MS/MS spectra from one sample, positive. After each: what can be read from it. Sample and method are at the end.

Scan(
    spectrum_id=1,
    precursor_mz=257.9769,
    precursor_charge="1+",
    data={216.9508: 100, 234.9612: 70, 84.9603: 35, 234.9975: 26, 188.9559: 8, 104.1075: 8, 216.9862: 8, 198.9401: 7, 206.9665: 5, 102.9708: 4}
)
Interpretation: Likely inorganic or metal-containing ion. Eluted at 23 s.

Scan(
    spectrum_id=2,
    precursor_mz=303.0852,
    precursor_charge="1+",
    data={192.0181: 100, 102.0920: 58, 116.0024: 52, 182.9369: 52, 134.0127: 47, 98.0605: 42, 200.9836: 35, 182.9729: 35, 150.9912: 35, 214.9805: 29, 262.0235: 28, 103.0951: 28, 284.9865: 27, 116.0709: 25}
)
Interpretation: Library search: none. No confident formula. Small ions: 116.0709 C5H10NO2+, 102.0920 C5H12NO+, 98.0605 C5H8NO+. Eluted at 28 s.

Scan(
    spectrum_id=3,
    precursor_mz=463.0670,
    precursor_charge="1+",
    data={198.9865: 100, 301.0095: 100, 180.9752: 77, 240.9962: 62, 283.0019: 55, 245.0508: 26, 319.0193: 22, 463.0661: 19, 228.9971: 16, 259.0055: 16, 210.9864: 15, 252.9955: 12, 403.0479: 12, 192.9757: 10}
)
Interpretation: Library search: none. No confident formula. Losses from the precursor: C2H4O2 to 403.0479. Eluted at 29 s.

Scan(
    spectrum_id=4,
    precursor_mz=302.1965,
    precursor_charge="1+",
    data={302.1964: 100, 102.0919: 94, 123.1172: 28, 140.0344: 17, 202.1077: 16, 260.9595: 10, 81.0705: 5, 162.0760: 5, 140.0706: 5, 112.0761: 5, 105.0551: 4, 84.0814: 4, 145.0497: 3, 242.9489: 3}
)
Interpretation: Tentatively CC1(C)CC(OC(=O)CCC(=O)O)CC(C)(C)N1CCO or a related isomer (C15H27NO5, [M+H]+). Eluted at 42 s.
Assigned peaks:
- 302.1964 precursor
- 202.1077 C9H16NO4+
- 162.0760 C6H12NO4+
- 140.0706 C7H10NO2+
- 140.0344 C6H6NO3+
- 123.1172 C9H15+
- 112.0761 C6H10NO+
- 105.0551 C4H9O3+
- 102.0919 C5H12NO+
- 81.0705 C6H9+
Candidates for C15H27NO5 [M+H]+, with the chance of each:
- CC1(C)CC(O)CC(C)(C)N1CCOC(=O)CCC(=O)O 0.30
- CC1(C)CC(OC(=O)CCC(=O)O)CC(C)(C)N1CCO 0.30
- something else 0.40

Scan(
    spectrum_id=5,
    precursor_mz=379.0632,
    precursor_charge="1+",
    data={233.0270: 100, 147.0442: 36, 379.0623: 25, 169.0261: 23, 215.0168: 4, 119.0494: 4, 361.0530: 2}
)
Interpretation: [M+Na]+ of C15H16O10; best candidate, uncertain: Coumaroyl + C6H9O8, O=C(C=Cc1ccc(O)cc1)OC(C(=O)O)C(O)C(O)C(O)C(=O)O. Eluted at 101 s.
Assigned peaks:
- 379.0623 precursor
- 233.0270 C6H10NaO8+
- 169.0261 C9H6NaO2+
- 147.0442 C9H7O2+
Candidates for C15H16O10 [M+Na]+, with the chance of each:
- Coumaroyl + C6H9O8, O=C(C=Cc1ccc(O)cc1)OC(C(=O)O)C(O)C(O)C(O)C(=O)O 0.66
- something else 0.34

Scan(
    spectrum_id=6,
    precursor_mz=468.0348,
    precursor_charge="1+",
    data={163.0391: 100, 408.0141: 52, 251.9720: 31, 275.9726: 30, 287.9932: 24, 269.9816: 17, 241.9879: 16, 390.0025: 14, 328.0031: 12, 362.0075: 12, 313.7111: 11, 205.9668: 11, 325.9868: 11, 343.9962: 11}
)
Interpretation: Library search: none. Ranked ion formulas (unconfirmed): C17H14N3O11S+, score 0.19. Losses from the precursor: C2H4O2 to 408.0141. Eluted at 161 s.

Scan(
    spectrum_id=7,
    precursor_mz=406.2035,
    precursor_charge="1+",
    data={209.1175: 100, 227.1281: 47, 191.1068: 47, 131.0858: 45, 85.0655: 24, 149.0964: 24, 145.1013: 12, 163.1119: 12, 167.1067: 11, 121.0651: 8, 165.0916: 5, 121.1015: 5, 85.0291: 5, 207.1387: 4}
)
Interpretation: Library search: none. Ranked ion formulas (unconfirmed): C25H28NO4+, score 0.12; C22H32NO4S+, score 0.10. Small ions: 145.1013 C11H13+, 131.0858 C10H11+, 121.1015 C9H13+, 85.0655 C5H9O+. Eluted at 177 s.

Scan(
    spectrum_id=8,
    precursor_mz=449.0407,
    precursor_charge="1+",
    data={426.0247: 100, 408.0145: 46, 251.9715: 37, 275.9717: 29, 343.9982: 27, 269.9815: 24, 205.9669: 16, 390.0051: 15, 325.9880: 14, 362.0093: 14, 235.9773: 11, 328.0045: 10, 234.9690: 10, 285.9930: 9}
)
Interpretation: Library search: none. No confident formula. Eluted at 189 s.

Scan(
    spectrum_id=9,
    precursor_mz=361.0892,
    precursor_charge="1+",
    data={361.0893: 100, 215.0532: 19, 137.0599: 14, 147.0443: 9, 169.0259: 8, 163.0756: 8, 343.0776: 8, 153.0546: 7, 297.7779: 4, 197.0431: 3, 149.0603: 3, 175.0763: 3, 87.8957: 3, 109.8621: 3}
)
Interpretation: Tentatively 4-P-Coumaroylquinic acid, O=C(C=Cc1ccc(O)cc1)OC1C(O)CC(O)(C(=O)O)CC1O or a related isomer (C16H18O8, [M+Na]+). Eluted at 216 s.
Assigned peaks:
- 361.0893 precursor
- 215.0532 C7H12NaO6+
- 197.0431 C7H10NaO5+
- 175.0763 C11H11O2+
- 169.0259 C9H6NaO2+
- 163.0756 C10H11O2+
- 153.0546 C8H9O3+
- 149.0603 C9H9O2+
- 147.0443 C9H7O2+
- 137.0599 C8H9O2+
Candidates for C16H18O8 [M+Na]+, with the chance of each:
- O=C(C=Cc1ccc(O)cc1)OC1CC(O)(C(=O)O)CC(O)C1O 0.23
- 4-P-Coumaroylquinic acid, O=C(C=Cc1ccc(O)cc1)OC1C(O)CC(O)(C(=O)O)CC1O 0.05
- something else 0.72

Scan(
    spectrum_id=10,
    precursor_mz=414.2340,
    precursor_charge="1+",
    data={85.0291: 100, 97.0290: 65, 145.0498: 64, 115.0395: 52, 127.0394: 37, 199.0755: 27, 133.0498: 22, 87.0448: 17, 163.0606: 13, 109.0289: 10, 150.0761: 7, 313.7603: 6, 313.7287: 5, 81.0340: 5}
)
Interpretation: Tentatively hexyl 6-O-pentopyranosylhexopyranoside, CCCCCCOC1OC(COC2OCC(O)C(O)C2O)C(O)C(O)C1O or a related isomer (C17H32O10, [M+NH4]+). Eluted at 234 s.
Assigned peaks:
- 199.0755 C13H11O2+
- 163.0606 C6H11O5+
- 150.0761 C5H12NO4+
- 145.0498 C6H9O4+
- 133.0498 C5H9O4+
- 127.0394 C6H7O3+
- 115.0395 C5H7O3+
- 109.0289 C6H5O2+
- 97.0290 C5H5O2+
- 87.0448 C4H7O2+
- 85.0291 C4H5O2+
- 81.0340 C5H5O+
Candidates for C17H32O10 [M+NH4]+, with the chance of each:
- hexyl 6-O-pentopyranosylhexopyranoside, CCCCCCOC1OC(COC2OCC(O)C(O)C2O)C(O)C(O)C1O 0.42
- 1-Hexanol arabinosylglucoside, CCCCCCOC1OC(COC2OC(CO)C(O)C2O)C(O)C(O)C1O 0.09
- something else 0.49

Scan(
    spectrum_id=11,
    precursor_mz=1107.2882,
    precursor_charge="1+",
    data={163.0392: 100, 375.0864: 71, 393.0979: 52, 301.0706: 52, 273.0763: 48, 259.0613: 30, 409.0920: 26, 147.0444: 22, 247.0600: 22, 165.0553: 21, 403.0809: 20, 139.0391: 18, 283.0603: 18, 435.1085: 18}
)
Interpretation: Best ion formula, uncertain: C60H51O21+. Eluted at 267 s.
Assigned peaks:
- 435.1085 C24H19O8+
- 409.0920 C22H17O8+
- 403.0809 C23H15O7+
- 393.0979 C22H17O7+
- 375.0864 C22H15O6+
- 301.0706 C16H13O6+
- 283.0603 C16H11O5+
- 273.0763 C15H13O5+
- 259.0613 C14H11O5+
- 247.0600 C13H11O5+
- 165.0553 C9H9O3+
- 163.0392 C9H7O3+
- 147.0444 C9H7O2+
- 139.0391 C7H7O3+
Candidates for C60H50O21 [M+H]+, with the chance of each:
- Oc1ccc2c(c1)OC(c1ccc(O)c(O)c1)C(O)C2c1cc2c(cc1O)OC(c1ccc(O)c(O)c1)C(O)C2c1c(O)c(C2c3ccc(O)cc3OC(c3ccc(O)c(O)c3)C2O)c(O)c2c1OC(c1ccc(O)c(O)c1)C(O)C2 0.09
- Oc1ccc2c(c1)OC(c1ccc(O)c(O)c1)C(O)C2c1cc2c(cc1O)OC(c1ccc(O)c(O)c1)C(O)C2c1c(O)c2c(c(C3c4ccc(O)cc4OC(c4ccc(O)c(O)c4)C3O)c1O)OC(c1ccc(O)c(O)c1)C(O)C2 0.05
- something else 0.86

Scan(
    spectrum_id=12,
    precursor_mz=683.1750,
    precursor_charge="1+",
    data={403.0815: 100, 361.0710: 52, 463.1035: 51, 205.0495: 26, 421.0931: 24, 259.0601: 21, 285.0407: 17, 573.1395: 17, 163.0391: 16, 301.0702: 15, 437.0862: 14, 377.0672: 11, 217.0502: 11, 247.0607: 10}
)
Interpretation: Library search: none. Ranked ion formulas (unconfirmed): C37H31O13+, score 0.48. Eluted at 273 s.

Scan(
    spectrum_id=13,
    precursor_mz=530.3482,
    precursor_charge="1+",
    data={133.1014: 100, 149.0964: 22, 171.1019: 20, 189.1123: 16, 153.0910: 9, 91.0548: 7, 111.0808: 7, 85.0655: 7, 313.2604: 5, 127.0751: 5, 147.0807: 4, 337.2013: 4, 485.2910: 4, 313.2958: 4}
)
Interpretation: Likely formula C31H44O6 ([M+NH4]+, ion C31H48NO6+). Eluted at 469 s.
Assigned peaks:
- 337.2013 C19H29O5+
- 189.1123 C9H17O4+
- 171.1019 C9H15O3+
- 153.0910 C9H13O2+
- 149.0964 C10H13O+
- 147.0807 C10H11O+
- 133.1014 C10H13+
- 127.0751 C7H11O2+
- 111.0808 C7H11O+
- 91.0548 C7H7+
- 85.0655 C5H9O+

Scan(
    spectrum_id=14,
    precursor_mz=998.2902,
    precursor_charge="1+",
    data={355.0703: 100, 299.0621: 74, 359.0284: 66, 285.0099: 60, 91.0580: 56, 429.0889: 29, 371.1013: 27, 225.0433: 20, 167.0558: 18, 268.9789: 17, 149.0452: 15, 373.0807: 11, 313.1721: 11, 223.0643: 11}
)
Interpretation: Likely siloxane background ion. Eluted at 604 s.

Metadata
Organism: Psychotria insularum
Mass spectrometer: Q Exactive
Preparation in this study: Samples incubated with metal mix (500 uM or 1 mM iron) and analysed by LC-MS/MS on a Q Exactive.
Run details: material: leaf extract; dose: 1 mM; treatment: metal mix with iron, 1 mM
Title: 10142020 Fe binding compounds
